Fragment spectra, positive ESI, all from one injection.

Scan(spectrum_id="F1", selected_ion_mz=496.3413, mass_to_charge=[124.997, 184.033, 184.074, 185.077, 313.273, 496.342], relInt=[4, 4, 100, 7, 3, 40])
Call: Composition C24H51NO7P+; not identified further. A better scan would help confirm this. Retention time: 356 s.

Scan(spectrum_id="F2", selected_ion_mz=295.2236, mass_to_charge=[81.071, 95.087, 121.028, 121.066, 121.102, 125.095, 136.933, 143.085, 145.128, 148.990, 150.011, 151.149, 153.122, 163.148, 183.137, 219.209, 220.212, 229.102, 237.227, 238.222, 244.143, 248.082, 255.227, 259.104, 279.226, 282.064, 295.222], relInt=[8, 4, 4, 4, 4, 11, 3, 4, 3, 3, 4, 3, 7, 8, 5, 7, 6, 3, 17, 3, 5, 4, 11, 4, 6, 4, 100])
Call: Low-mass fragments fit 163.148 C12H19+, 151.149 C11H19+, 121.102 C9H13+, 81.071 C6H9+. Retention time: 341 s.

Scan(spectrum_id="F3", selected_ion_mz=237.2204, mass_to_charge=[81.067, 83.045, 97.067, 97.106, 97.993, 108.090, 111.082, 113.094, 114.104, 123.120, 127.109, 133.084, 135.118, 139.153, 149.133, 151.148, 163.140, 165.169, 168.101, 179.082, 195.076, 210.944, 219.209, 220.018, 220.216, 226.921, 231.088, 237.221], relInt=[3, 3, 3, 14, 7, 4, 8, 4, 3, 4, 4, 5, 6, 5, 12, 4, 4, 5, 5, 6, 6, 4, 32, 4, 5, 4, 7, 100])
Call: Composition C16H29O+; not identified further. Retention time: 340 s.

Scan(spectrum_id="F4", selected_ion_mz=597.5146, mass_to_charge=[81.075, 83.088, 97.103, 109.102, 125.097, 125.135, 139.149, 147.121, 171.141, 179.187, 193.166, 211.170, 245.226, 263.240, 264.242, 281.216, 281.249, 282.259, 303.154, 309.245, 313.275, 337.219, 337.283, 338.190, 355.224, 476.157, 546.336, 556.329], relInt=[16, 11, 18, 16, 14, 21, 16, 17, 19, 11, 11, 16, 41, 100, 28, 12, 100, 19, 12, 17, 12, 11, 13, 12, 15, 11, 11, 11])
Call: Composition C36H69O6+; not identified further. A better scan would help confirm this. Some main peaks are unassigned, so the spectrum may be mixed. Retention time: 359 s.

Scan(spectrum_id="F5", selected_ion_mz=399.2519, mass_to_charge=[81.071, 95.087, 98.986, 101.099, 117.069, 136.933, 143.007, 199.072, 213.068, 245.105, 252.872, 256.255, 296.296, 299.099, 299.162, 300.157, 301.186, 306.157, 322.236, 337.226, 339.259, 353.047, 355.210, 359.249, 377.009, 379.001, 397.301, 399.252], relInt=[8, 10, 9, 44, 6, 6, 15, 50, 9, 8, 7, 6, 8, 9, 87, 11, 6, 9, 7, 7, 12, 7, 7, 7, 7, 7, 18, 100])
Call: Tentatively Tri(butoxyethyl)phosphate, CCCCOCCOP(=O)(OCCOCCCC)OCCOCCCC or a related isomer (C18H39O7P, [M+H]+). Likely class: Organic phosphoric acids and derivatives. Retention time: 357 s.
Chance of each structure for C18H39O7P [M+H]+: 0.60 Tri(butoxyethyl)phosphate, CCCCOCCOP(=O)(OCCOCCCC)OCCOCCCC; 0.09 tris[1-(2-methylpropoxy)ethyl] phosphate, CC(C)COC(C)OP(=O)(OC(C)OCC(C)C)OC(C)OCC(C)C; 0.31 other
Peak formulas, by exact mass: m/z 399.252 C18H40O7P+ (precursor); m/z 299.162 C12H28O6P+; m/z 199.072 C6H16O5P+; m/z 117.069 C9H9+; m/z 98.986 H4O4P+; m/z 95.087 C7H11+; m/z 81.071 C6H9+

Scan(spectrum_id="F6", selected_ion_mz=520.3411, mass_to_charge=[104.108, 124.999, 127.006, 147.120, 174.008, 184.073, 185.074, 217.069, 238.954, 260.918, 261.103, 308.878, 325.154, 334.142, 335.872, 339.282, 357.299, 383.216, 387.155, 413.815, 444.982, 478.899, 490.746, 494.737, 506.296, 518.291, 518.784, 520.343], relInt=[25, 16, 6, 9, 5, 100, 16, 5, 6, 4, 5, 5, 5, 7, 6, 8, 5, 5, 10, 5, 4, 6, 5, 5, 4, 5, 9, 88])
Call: Tentatively the lipid LPC 18:2 (C26H50NO7P, [M+H]+). Retention time: 352 s.
Peak formulas, by exact mass: m/z 520.343 C26H51NO7P+ (precursor); m/z 383.216 C17H36O7P+; m/z 357.299 C21H41O4+; m/z 334.142 C14H25NO6P+; m/z 184.073 C5H15NO4P+; m/z 124.999 C2H6O4P+; m/z 104.108 C5H14NO+

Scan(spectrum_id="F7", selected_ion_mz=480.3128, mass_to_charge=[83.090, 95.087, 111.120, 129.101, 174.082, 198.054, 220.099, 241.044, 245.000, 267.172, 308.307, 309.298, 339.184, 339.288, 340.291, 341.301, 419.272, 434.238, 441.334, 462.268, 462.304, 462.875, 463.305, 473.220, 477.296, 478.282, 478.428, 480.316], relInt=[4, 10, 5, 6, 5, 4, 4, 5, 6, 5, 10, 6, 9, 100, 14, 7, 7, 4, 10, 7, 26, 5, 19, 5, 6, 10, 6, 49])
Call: C23H47NO7P+; most likely C23H46NO7P as [M+H]+. No structure assigned. Likely class: Glycerophospholipids. A better scan would help confirm this. Retention time: 361 s.
Peak formulas, by exact mass: m/z 339.288 C21H39O3+; m/z 267.172 C12H28O4P+; m/z 95.087 C7H11+

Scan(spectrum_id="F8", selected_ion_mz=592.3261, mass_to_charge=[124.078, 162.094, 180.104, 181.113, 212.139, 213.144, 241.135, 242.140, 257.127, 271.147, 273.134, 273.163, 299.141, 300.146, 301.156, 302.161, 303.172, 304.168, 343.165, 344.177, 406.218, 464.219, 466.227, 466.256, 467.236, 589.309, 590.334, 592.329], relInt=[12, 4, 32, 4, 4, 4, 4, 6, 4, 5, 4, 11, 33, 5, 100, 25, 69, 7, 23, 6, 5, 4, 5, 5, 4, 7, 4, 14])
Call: Best ion formula, uncertain: C28H50NO12+. This spectrum alone may not be enough to confirm it. Retention time: 362 s.
Peak formulas, by exact mass: m/z 592.329 C28H50NO12+ (precursor); m/z 466.227 C20H36NO11+; m/z 303.172 C22H23O+; m/z 301.156 C22H21O+; m/z 299.141 C22H19O+; m/z 273.163 C21H21+; m/z 273.134 C13H21O6+; m/z 271.147 C21H19+; m/z 242.140 C12H20NO4+

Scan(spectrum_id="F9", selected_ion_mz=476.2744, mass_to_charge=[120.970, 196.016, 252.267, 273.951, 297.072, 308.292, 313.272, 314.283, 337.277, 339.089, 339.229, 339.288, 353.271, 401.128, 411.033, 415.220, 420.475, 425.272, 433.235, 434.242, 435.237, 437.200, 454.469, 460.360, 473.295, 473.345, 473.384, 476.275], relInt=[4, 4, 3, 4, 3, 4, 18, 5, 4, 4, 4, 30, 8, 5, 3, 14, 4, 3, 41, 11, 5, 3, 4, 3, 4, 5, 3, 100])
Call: Probably LPE 16:0, C21H44NO7P, as [M+Na]+. Retention time: 354 s.
Peak formulas, by exact mass: m/z 476.275 C21H44NNaO7P+ (precursor); m/z 433.235 C19H39NaO7P+; m/z 415.220 C19H37NaO6P+; m/z 339.288 C19H40NaO3+; m/z 339.229 C16H36O5P+; m/z 313.272 C19H37O3+; m/z 252.267 C17H34N+

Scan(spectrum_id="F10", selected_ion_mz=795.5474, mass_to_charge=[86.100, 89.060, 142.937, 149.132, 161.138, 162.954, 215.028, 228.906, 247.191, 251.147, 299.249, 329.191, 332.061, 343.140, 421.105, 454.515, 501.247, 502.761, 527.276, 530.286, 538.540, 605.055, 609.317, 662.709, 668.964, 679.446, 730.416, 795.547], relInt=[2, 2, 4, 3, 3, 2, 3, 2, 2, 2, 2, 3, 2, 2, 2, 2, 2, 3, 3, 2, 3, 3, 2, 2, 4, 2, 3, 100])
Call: Best ion formula, uncertain: C39H80NaO14+. Another ion of the same compound would help confirm this. Retention time: 341 s.

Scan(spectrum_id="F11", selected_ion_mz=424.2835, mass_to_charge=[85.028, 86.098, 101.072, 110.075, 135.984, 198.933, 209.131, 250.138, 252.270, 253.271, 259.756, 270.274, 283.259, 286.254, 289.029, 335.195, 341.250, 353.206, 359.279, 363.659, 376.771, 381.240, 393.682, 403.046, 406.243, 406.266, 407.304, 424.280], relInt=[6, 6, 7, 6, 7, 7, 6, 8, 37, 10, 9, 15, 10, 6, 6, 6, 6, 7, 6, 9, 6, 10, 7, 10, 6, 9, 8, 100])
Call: Best ion formula, uncertain: C20H43NO6P+. A better scan would help confirm this. Retention time: 346 s.

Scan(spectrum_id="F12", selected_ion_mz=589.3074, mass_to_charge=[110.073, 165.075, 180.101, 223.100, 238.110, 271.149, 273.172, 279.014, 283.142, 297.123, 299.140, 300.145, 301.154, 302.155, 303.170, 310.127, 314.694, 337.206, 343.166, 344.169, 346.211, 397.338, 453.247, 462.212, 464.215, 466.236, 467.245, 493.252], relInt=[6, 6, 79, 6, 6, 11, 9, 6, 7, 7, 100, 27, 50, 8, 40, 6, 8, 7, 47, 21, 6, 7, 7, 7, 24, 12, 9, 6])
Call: C33H41N4O6+; most likely C33H40N4O6 as [M+H]+. No structure assigned. A better scan would help confirm this. Retention time: 357 s.
Chance of each structure for C33H40N4O6 [M+H]+: 0.15 C=CC1=C(C)C(Cc2[nH]c(Cc3[nH]c(CC4NC(=O)C(C)=C4C=C)c(C)c3CCC(=O)O)c(CCC(=O)O)c2C)NC1=O; 0.85 other
Peak formulas, by exact mass: m/z 493.252 C32H33N2O3+; m/z 464.215 C26H30N3O5+; m/z 453.247 C25H33N4O4+; m/z 346.211 C19H28N3O3+; m/z 337.206 C13H29N4O6+; m/z 310.127 C15H20NO6+; m/z 303.170 C17H23N2O3+; m/z 301.154 C17H21N2O3+; m/z 297.123 C17H17N2O3+; m/z 271.149 C21H19+; m/z 180.101 C10H14NO2+; m/z 165.075 C6H13O5+

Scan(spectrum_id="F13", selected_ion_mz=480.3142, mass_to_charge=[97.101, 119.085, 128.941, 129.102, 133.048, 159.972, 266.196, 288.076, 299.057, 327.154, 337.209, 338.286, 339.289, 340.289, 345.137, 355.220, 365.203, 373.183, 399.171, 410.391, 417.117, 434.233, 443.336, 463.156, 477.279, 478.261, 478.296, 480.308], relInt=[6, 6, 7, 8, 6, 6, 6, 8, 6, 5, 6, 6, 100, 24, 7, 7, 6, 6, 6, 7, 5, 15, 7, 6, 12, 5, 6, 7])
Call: Best ion formula, uncertain: C27H46NO4S+. This spectrum alone may not be enough to confirm it. Retention time: 357 s.
Peak formulas, by exact mass: m/z 339.289 C21H39O3+; m/z 266.196 C16H28NS+; m/z 133.048 C5H9O4+; m/z 119.085 C9H11+; m/z 97.101 C7H13+

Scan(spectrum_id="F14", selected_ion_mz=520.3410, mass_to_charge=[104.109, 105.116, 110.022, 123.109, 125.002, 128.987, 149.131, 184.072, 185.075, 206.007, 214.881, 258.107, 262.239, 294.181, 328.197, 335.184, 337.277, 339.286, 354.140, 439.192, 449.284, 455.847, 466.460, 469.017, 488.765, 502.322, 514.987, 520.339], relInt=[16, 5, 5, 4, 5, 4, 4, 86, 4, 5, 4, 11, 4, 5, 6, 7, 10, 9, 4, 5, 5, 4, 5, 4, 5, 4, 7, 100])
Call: Tentatively the lipid LPC 18:2 (C26H50NO7P, [M+H]+). Retention time: 351 s.
Peak formulas, by exact mass: m/z 520.339 C26H51NO7P+ (precursor); m/z 449.284 C26H42O4P+; m/z 339.286 C21H39O3+; m/z 294.181 C13H29NO4P+; m/z 262.239 C14H32NO3+; m/z 184.072 C5H15NO4P+; m/z 149.131 C11H17+; m/z 110.022 C5H4NO2+

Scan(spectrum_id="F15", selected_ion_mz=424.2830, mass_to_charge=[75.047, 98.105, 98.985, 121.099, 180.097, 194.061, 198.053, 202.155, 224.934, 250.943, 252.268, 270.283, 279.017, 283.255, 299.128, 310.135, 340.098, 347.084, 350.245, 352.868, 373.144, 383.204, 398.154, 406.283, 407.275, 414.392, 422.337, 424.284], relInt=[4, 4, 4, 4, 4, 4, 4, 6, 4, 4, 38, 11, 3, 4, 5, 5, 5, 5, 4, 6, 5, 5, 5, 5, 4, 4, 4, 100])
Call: Best ion formula, uncertain: C20H43NO6P+. A better scan would help confirm this. Retention time: 347 s.

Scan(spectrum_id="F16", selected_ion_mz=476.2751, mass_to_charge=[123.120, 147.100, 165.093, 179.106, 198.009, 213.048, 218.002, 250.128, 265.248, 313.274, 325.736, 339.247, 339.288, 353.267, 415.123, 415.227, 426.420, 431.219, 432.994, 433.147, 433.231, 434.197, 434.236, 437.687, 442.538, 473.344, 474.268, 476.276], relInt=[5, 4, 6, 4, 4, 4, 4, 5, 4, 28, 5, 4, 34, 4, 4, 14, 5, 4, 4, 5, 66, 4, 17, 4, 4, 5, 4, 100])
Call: Tentatively the lipid LPE 16:0 (C21H44NO7P, [M+Na]+). Retention time: 355 s.
Peak formulas, by exact mass: m/z 476.276 C21H44NNaO7P+ (precursor); m/z 433.231 C19H39NaO7P+; m/z 431.219 C19H37NaO7P+; m/z 353.267 C19H38NaO4+; m/z 339.288 C19H40NaO3+; m/z 313.274 C19H37O3+; m/z 265.248 C16H34NaO+; m/z 147.100 C7H15O3+

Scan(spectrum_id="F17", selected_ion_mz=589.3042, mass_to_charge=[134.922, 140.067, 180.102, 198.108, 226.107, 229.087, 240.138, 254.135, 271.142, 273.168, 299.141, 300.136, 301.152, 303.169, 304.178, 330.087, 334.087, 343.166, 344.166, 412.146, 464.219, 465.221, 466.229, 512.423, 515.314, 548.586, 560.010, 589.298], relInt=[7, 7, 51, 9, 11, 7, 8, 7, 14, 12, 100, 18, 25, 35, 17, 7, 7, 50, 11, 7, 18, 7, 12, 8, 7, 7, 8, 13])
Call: Best ion formula, uncertain: C33H41N4O6+. A better scan would help confirm this. Retention time: 356 s.
Chance of each structure for C33H40N4O6 [M+H]+: 0.23 C=CC1=C(C)C(CC2=NC(=Cc3[nH]c(CC4NC(=O)C(C)=C4CC)c(C)c3CCC(=O)O)C(CCC(=O)O)=C2C)NC1=O; 0.77 other
Peak formulas, by exact mass: m/z 589.298 C33H41N4O6+ (precursor); m/z 466.229 C26H32N3O5+; m/z 344.166 C23H22NO2+; m/z 330.087 C19H12N3O3+; m/z 254.135 C8H20N3O6+; m/z 240.138 C16H18NO+; m/z 229.087 C14H13O3+; m/z 226.107 C11H16NO4+; m/z 198.108 C5H16N3O5+; m/z 180.102 C10H14NO2+

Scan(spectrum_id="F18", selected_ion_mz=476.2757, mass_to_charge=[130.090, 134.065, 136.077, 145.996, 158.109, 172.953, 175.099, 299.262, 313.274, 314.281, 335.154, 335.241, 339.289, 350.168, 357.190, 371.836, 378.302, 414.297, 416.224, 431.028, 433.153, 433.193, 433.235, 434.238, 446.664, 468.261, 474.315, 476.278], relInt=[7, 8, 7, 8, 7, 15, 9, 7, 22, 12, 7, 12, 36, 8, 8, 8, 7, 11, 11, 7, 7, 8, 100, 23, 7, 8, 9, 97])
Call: Probably LPE 16:0, C21H44NO7P, as [M+Na]+. Retention time: 353 s.
Peak formulas, by exact mass: m/z 476.278 C21H44NNaO7P+ (precursor); m/z 433.235 C19H39NaO7P+; m/z 350.168 C13H30NNaO6P+; m/z 339.289 C19H40NaO3+; m/z 313.274 C19H37O3+; m/z 136.077 C8H10NO+

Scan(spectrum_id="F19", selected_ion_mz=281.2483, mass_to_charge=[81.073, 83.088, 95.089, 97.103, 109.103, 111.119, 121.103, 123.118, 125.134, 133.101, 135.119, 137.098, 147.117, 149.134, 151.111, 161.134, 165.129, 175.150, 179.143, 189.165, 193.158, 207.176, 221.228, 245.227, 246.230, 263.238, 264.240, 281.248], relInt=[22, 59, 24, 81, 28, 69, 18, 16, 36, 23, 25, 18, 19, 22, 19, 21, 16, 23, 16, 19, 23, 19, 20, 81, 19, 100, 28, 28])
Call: Composition C18H33O2+; not identified further. A better scan would help confirm this. Retention time: 359 s.
Peak formulas, by exact mass: m/z 281.248 C18H33O2+ (precursor); m/z 263.238 C18H31O+; m/z 245.227 C18H29+; m/z 221.228 C16H29+; m/z 207.176 C14H23O+; m/z 193.158 C13H21O+; m/z 179.143 C12H19O+; m/z 165.129 C11H17O+; m/z 151.111 C10H15O+; m/z 149.134 C11H17+; m/z 147.117 C11H15+; m/z 133.101 C10H13+; m/z 125.134 C9H17+; m/z 123.118 C9H15+; m/z 121.103 C9H13+

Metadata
Organism or sample type: Homo sapiens
Mass spectrometer: impact
Study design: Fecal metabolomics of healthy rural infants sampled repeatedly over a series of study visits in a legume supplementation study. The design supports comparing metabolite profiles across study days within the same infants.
This injection: extract: ethanol-water (9:1); time: day 6; material: feces; method: C18 reverse phase, ESI positive, Maxis Impact HD; clinical group: healthy
Title: Malawi Legume Study
Keywords: Stool, metabolomics
Repository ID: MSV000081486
